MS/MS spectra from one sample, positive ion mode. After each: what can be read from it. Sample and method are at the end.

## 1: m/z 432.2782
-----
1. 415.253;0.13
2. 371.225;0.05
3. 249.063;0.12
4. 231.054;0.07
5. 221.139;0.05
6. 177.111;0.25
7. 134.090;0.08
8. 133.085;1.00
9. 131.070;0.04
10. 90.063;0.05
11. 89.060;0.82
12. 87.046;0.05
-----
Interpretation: [M+NH4]+ of C18H38O10, probably Nonaethylene glycol, OCCOCCOCCOCCOCCOCCOCCOCCOCCO. Class: Organooxygen compounds. tR 3.0 min.
Assigned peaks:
  87.046 C4H7O2+
  89.060 C4H9O2+
  131.070 C6H11O3+
  133.085 C6H13O3+
  177.111 C8H17O4+
  221.139 C10H21O5+
  371.225 C16H35O9+ loss of C2H7NO
  415.253 C18H39O10+ loss of NH3
Structure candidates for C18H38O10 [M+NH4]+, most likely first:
  Nonaethylene glycol, OCCOCCOCCOCCOCCOCCOCCOCCOCCO 0.86
  none of these 0.14

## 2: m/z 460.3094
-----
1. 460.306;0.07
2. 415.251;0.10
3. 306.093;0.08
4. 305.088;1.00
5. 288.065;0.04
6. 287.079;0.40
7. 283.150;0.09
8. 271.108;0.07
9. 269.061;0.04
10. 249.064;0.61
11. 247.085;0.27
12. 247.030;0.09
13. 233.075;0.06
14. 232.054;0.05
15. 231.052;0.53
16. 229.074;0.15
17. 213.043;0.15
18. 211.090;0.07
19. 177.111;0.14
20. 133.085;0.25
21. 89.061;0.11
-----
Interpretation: Best ion formula, uncertain: C20H46NO10+. This scan alone may not settle the call. tR 3.0 min.

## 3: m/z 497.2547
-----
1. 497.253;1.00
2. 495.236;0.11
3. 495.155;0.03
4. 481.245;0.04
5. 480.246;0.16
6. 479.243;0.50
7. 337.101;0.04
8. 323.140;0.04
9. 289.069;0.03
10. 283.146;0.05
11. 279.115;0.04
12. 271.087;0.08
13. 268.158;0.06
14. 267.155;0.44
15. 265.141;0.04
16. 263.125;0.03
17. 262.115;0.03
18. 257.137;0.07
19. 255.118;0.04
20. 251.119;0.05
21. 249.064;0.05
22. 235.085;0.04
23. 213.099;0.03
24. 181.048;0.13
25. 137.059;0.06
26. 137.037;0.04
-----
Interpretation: Losses from the precursor: H2O to 479.243. Ranked ion formulas (unconfirmed): C28H32F3N4O+, score 0.09. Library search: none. tR 3.1 min.

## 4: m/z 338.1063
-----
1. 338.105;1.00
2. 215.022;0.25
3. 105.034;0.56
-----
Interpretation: [M+Na]+ of C18H18O5; best candidate, uncertain: Diethylene glycol dibenzoate, O=C(OCCOCCOC(=O)c1ccccc1)c1ccccc1. What was isolated is the M+1 isotope of that ion. tR 3.1 min.

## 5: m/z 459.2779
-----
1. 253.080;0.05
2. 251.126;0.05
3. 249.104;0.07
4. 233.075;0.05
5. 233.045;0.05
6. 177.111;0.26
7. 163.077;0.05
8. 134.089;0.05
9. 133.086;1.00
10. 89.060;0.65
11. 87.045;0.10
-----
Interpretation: [M+H]+ of C20H42O11, probably decaethylene glycol, OCCOCCOCCOCCOCCOCCOCCOCCOCCOCCO. Class: Organooxygen compounds. tR 3.1 min.
Assigned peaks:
  87.045 C4H7O2+
  89.060 C4H9O2+
  133.086 C6H13O3+
  163.077 C10H11O2+
  177.111 C8H17O4+
  251.126 C14H19O4+
Structure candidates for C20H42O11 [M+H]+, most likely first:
  decaethylene glycol, OCCOCCOCCOCCOCCOCCOCCOCCOCCOCCO 0.89
  none of these 0.11

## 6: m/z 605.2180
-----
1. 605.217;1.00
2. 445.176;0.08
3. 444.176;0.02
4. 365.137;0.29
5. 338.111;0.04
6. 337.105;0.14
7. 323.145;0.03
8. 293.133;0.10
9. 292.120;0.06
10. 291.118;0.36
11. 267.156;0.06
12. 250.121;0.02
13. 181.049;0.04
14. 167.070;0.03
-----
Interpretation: [M+Na]+ of C28H38O13; probably Lyoniresinol 9'-glucoside, COc1cc(C2c3c(cc(OC)c(O)c3OC)CC(CO)C2COC2OC(CO)C(O)C(O)C2O)cc(OC)c1O or a near isomer. Class: Lignan glycosides. tR 3.2 min.
Assigned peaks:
  167.070 C9H11O3+
  267.156 C13H24NaO4+
  337.105 C18H18NaO5+
  365.137 C20H22NaO5+
  445.176 C20H29O11+
  605.217 precursor
Structure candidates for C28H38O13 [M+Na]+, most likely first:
  Lyoniresinol 9'-glucoside, COc1cc(C2c3c(cc(OC)c(O)c3OC)CC(CO)C2COC2OC(CO)C(O)C(O)C2O)cc(OC)c1O 0.73
  Lyoniresinol 9-glucoside, COc1cc(C2c3c(cc(OC)c(O)c3OC)CC(COC3OC(CO)C(O)C(O)C3O)C2CO)cc(OC)c1O 0.03
  none of these 0.24

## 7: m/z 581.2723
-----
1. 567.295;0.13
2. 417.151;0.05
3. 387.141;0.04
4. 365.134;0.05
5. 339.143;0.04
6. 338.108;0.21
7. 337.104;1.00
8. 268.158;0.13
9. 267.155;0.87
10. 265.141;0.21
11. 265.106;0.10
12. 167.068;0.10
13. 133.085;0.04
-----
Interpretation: Best ion formula, uncertain: C31H42NaO9+. This scan alone may not settle the call. tR 3.2 min.
Assigned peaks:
  167.068 C7H12NaO3+
  267.155 C13H24NaO4+
  365.134 C20H22NaO5+

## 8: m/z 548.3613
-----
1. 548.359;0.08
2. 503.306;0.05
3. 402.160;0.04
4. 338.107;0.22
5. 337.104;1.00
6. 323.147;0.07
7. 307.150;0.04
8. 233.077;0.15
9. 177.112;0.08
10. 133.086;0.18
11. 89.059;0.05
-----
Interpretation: Best ion formula, uncertain: C24H54NO12+. This scan alone may not settle the call. Much of the strong signal is not assigned to this ion. tR 3.2 min.

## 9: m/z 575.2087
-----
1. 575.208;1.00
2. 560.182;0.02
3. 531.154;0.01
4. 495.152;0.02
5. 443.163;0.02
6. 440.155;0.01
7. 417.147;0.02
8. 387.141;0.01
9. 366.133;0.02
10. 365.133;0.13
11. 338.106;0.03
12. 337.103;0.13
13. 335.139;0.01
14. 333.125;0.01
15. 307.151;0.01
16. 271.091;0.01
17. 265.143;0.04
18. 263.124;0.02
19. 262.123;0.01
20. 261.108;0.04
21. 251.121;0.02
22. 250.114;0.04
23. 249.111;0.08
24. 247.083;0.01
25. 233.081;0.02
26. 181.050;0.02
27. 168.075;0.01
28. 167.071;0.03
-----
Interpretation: [M+Na]+ of C27H36O12; probably Lyoniside, COc1cc(C2c3c(cc(OC)c(O)c3OC)CC(CO)C2COC2OCC(O)C(O)C2O)cc(OC)c1O or a near isomer. tR 3.3 min.
Assigned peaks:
  167.071 C9H11O3+
  181.050 C9H9O4+
  247.083 C10H15O7+
  261.108 C13H18NaO4+
  263.124 C13H20NaO4+
  337.103 C18H18NaO5+
  365.133 C20H22NaO5+
  531.154 C24H28NaO12+ loss of C3H8
  575.208 precursor
Structure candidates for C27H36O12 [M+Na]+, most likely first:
  Lyoniside, COc1cc(C2c3c(cc(OC)c(O)c3OC)CC(CO)C2COC2OCC(O)C(O)C2O)cc(OC)c1O 0.43
  none of these 0.57

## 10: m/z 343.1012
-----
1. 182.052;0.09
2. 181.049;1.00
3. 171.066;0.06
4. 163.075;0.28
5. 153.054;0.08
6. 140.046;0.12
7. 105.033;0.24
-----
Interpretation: Tentatively COc1cc(C(=O)OCC2OC(O)C(O)C(O)C2O)cc(OC)c1O or a related isomer (C15H20O10, [M+H-H2O]+). tR 3.3 min.
Assigned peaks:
  105.033 C7H5O+
  153.054 C8H9O3+
  163.075 C10H11O2+
  171.066 C8H11O4+
  181.049 C9H9O4+
Structure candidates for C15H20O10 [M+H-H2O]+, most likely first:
  COc1cc(C(=O)OCC2OC(O)C(O)C(O)C2O)cc(OC)c1O 0.42
  Benzoic acid + 1O, 2MeO, O-Hex, COc1cc(C(=O)OC2OC(CO)C(O)C(O)C2O)cc(OC)c1O 0.08
  COc1cc(C(=O)OC2C(O)OC(CO)C(O)C2O)cc(OC)c1O 0.03
  COc1cc(C(=O)OC2C(O)C(O)OC(CO)C2O)cc(OC)c1O (in silico) 0.03
  none of these 0.44

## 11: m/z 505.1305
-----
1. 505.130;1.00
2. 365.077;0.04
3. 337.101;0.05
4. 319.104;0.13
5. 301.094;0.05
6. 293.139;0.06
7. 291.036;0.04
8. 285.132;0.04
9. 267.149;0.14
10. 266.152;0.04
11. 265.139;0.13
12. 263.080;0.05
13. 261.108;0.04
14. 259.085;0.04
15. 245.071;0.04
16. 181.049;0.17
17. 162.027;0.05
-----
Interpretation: Tentatively 4-Hydroxy-2-methoxyphenol 1-O-(6-O-syringoyl)glucoside, COc1cc(O)ccc1OC1OC(COC(=O)c2cc(OC)c(O)c(OC)c2)C(O)C(O)C1O or a related isomer (C22H26O12, [M+Na]+). Class: Tannins. This scan alone may not settle the call. tR 3.3 min.
Assigned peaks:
  259.085 C11H15O7+
  261.108 C13H18NaO4+
  301.094 C13H17O8+
  337.101 C18H18NaO5+
  505.130 precursor
Structure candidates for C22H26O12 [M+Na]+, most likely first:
  COc1cc(OC2OC(COC(=O)c3cc(OC)c(O)c(OC)c3)C(O)C(O)C2O)ccc1O 0.22
  4-Hydroxy-2-methoxyphenol 1-O-(6-O-syringoyl)glucoside, COc1cc(O)ccc1OC1OC(COC(=O)c2cc(OC)c(O)c(OC)c2)C(O)C(O)C1O 0.20
  none of these 0.58

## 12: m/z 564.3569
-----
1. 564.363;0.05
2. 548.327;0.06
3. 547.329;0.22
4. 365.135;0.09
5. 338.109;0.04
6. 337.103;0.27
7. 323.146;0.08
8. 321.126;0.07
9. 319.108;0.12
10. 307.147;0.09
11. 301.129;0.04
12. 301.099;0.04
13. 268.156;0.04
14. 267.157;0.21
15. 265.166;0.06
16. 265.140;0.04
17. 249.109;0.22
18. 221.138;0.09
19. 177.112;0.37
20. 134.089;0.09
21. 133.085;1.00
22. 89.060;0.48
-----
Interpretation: [M+NH4]+ of C24H50O13, probably dodecaethylene glycol, OCCOCCOCCOCCOCCOCCOCCOCCOCCOCCOCCOCCO. Class: Organooxygen compounds. tR 3.3 min.
Assigned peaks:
  89.060 C4H9O2+
  133.085 C6H13O3+
  177.112 C8H17O4+
  221.138 C10H21O5+
  265.166 C12H25O6+
  267.157 C15H23O4+
  268.156 C14H22NO4+
  301.129 C14H21O7+
  547.329 C24H51O13+ loss of NH3
  548.327 C23H50NO13+ loss of CH4
  564.363 precursor
Structure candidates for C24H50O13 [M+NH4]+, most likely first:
  dodecaethylene glycol, OCCOCCOCCOCCOCCOCCOCCOCCOCCOCCOCCOCCO 0.83
  none of these 0.17

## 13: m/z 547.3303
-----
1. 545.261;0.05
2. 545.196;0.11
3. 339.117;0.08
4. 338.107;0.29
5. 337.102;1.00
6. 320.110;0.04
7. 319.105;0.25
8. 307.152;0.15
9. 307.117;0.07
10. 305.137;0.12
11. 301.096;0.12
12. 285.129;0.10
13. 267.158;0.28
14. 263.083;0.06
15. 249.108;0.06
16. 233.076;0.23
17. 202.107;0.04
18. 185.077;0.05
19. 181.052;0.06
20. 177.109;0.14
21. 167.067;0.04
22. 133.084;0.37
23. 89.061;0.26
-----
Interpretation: [M+H]+ of C24H50O13, probably dodecaethylene glycol, OCCOCCOCCOCCOCCOCCOCCOCCOCCOCCOCCOCCO. tR 3.3 min.

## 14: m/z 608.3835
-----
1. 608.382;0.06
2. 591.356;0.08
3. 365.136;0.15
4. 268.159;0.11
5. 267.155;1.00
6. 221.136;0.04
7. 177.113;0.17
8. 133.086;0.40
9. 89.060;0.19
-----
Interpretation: Best ion formula, uncertain: C26H58NO14+. This scan alone may not settle the call. Much of the strong signal is not assigned to this ion. tR 3.4 min.

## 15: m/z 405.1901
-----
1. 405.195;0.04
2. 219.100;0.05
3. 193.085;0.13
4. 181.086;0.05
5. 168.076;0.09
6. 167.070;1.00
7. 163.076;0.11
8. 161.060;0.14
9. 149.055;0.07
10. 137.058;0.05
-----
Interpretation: C22H29O7+; most likely C22H28O7 as [M+H]+. No structure assigned. tR 3.5 min.
Assigned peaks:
  137.058 C8H9O2+
  161.060 C10H9O2+
  163.076 C10H11O2+
  167.070 C9H11O3+
  181.086 C10H13O3+
  193.085 C11H13O3+
  219.100 C13H15O3+
  405.195 precursor
Structure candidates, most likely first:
  COc1cc(CCC(=O)CC(O)CCc2cc(OC)c(O)c(OC)c2)ccc1O as [M+H]+ 0.30
  COc1cc(CCC2CC(O)CC(c3cc(OC)c(O)c(OC)c3)O2)ccc1O as [M+H]+ 0.09
  5,5'-Dimethoxysecoisolariciresinol, COc1cc(CC(CO)C(CO)Cc2cc(OC)c(O)c(OC)c2)cc(OC)c1O as [M+H-H2O]+ 0.04
  none of these 0.57

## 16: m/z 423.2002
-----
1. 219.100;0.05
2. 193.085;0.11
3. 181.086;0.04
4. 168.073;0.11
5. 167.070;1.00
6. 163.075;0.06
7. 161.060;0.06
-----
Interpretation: [M+H]+ of C22H30O8; best candidate, uncertain: 5,5'-Dimethoxysecoisolariciresinol, COc1cc(CC(CO)C(CO)Cc2cc(OC)c(O)c(OC)c2)cc(OC)c1O. Class: Dibenzylbutane lignans. tR 3.5 min.
Assigned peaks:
  161.060 C10H9O2+
  163.075 C10H11O2+
  167.070 C9H11O3+
  181.086 C10H13O3+
  193.085 C11H13O3+
  219.100 C13H15O3+
Structure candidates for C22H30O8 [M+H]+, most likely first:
  5,5'-Dimethoxysecoisolariciresinol, COc1cc(CC(CO)C(CO)Cc2cc(OC)c(O)c(OC)c2)cc(OC)c1O 0.55
  COc1cc(CC(O)C(O)CC(O)CCc2cc(OC)c(O)c(OC)c2)ccc1O 0.04
  none of these 0.41

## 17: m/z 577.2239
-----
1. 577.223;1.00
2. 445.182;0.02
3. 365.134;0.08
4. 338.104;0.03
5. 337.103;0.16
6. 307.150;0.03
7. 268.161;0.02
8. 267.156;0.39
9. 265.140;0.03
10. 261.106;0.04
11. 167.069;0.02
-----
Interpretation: Best ion formula, uncertain: C27H38NaO12+. tR 3.5 min.
Assigned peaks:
  265.140 C13H22NaO4+
  267.156 C13H24NaO4+
  337.103 C18H18NaO5+
  365.134 C20H22NaO5+
  445.182 C22H30NaO8+
  577.223 precursor
Structure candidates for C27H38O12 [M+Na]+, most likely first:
  Ssioriside, COc1cc(CC(CO)C(COC2OCC(O)C(O)C2O)Cc2cc(OC)c(O)c(OC)c2)cc(OC)c1O 0.44
  none of these 0.56

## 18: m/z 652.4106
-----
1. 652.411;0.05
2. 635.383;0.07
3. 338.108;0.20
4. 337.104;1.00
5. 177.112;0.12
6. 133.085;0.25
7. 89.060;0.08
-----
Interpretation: Best ion formula, uncertain: C28H62NO15+. tR 3.5 min.

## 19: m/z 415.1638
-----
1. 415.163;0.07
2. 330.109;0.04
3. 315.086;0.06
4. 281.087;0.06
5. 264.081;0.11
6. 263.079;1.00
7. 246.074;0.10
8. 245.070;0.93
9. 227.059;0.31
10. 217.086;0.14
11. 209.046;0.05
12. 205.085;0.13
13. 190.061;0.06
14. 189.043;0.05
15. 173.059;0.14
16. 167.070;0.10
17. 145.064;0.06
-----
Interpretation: Likely metal adduct ion. tR 3.5 min.

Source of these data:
Organism: Homo sapiens
MS platform: maXis
Preparation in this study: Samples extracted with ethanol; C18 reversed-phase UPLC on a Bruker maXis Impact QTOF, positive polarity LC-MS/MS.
Sample: clinical group: healthy late preterm infant; material: skin swab; method: C18 RP-UPLC maXis Impact positive mode
Keywords: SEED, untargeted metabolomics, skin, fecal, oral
